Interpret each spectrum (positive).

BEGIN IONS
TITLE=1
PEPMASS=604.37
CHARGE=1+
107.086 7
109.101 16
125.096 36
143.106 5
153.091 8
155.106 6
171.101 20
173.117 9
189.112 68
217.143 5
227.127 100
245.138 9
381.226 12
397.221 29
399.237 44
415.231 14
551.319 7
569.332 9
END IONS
By mass alone: 155.106 C9H15O2+, 125.096 C8H13O+, 109.101 C8H13+, 107.086 C8H11+. Formula: undetermined. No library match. Elutes at 306 s.

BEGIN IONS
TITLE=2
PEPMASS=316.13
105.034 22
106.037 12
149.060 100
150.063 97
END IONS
Formula: undetermined. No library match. Elutes at 304 s.

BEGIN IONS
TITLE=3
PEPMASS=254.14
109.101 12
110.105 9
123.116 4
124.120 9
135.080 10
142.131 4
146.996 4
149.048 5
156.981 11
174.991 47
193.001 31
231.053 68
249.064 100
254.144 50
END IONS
By mass alone: 135.080 C9H11O+, 109.101 C8H13+. Formula: undetermined. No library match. Elutes at 305 s.

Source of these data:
Organisms in the study include: Homo sapiens, Felis catus
Acquired on: qExactive
Extract: 70% methanol swab extract
Method: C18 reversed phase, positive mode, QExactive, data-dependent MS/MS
Dataset: Fermentation Festival Samples GNPS
